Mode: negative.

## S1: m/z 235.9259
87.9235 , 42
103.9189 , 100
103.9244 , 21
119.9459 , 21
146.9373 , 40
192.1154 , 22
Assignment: Likely inorganic or metal-containing ion. Confidence 0.80. Eluted at 1150 s. Collision energy 25.

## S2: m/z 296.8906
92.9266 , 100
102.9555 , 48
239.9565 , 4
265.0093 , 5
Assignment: Likely inorganic or metal-containing ion. Confidence 0.80. Eluted at 1148 s. Collision energy 25.

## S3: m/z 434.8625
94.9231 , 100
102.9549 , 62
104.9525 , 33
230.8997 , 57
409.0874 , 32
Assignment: Likely inorganic or metal-containing ion. Confidence 0.80. Eluted at 1151 s. Collision energy 25.

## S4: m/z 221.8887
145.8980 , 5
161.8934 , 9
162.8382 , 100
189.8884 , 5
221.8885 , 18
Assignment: Likely inorganic or metal-containing ion. Confidence 0.80. Eluted at 1152 s. Collision energy 25.

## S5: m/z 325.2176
149.0962 , 8 C10H13O-
163.1120 , 4 C11H15O-
325.2174 , 100 precursor
Assignment: Likely formula C22H30O2 ([M-H]-, ion C22H29O2-). A better scan would help confirm this. Confidence 0.85. Eluted at 1151 s. Collision energy 25.
Possible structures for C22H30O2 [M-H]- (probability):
  CC(C)(C)c1ccc(O)c(CCc2cc(C(C)(C)C)ccc2O)c1: 6%
  Cc1cc(Cc2cc(C)cc(C(C)(C)C)c2O)c(O)c(C(C)C)c1: 4%
  CC(C)(C)c1cc(CCc2ccc(O)c(C(C)(C)C)c2)ccc1O: 3%
  other: 87%

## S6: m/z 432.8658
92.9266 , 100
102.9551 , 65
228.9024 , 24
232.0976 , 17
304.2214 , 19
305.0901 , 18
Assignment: Likely inorganic or metal-containing ion. Confidence 0.80. Eluted at 1150 s. Collision energy 25.

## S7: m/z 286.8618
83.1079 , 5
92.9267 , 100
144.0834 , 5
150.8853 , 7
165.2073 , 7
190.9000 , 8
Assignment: Likely inorganic or metal-containing ion. Confidence 0.65. Eluted at 1150 s. Collision energy 25.

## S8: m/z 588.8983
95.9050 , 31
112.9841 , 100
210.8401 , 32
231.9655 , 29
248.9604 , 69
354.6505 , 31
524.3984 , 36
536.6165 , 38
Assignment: Likely inorganic or metal-containing ion. Confidence 0.65. Eluted at 1150 s. Collision energy 25.

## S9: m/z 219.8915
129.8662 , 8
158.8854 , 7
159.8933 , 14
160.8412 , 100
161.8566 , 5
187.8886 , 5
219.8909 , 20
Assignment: Likely inorganic or metal-containing ion. Confidence 0.80. Eluted at 1147 s. Collision energy 25.

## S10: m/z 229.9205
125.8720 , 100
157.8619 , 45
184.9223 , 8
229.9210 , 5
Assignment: Likely inorganic or metal-containing ion. Confidence 0.80. Eluted at 1153 s. Collision energy 25.

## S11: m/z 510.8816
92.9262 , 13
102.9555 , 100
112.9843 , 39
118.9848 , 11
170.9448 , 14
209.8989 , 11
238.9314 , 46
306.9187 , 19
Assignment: Likely inorganic or metal-containing ion. Confidence 0.80. Eluted at 1150 s. Collision energy 25.

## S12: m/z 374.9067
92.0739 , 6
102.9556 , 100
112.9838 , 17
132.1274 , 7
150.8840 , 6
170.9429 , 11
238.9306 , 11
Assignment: Reads as salt cluster ion (C5H5O10ClNa5-). Confidence 0.97. Eluted at 1151 s. Collision energy 25.

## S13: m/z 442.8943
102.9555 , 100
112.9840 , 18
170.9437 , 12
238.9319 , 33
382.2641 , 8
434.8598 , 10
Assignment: Likely inorganic or metal-containing ion. Confidence 0.80. Eluted at 1151 s. Collision energy 25.

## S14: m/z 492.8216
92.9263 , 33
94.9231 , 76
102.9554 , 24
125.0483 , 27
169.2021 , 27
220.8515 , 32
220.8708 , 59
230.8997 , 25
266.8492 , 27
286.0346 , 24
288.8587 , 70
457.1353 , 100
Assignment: Likely inorganic or metal-containing ion. Confidence 0.80. Eluted at 1149 s. Collision energy 25.

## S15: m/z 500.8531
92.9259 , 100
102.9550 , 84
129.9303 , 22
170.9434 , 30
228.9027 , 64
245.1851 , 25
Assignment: Likely inorganic or metal-containing ion. Confidence 0.80. Eluted at 1152 s. Collision energy 25.

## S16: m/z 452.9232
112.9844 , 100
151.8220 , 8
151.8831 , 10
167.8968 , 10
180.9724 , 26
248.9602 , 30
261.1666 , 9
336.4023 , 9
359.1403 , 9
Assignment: Likely inorganic or metal-containing ion. Confidence 0.80. Eluted at 1150 s. Collision energy 25.

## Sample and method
Species: Homo sapiens
Instrument: Thermo Q Exactive Orbitrap
Preparation in this study: Cell pellets extracted with methanol-chloroform, organic phase dried and reconstituted in 50% isopropanol/acetonitrile; reversed-phase C18 UPLC (CSH), Q Exactive Orbitrap, DDA, positive and negative modes.
This injection: extract: methanol-chloroform lipid extraction; method: negative ion mode; strain: RCC4; medium: DMEM with 10% fetal bovine serum; genotype: STBD1 knockdown (shSTBD1); material: renal cancer cells
Project: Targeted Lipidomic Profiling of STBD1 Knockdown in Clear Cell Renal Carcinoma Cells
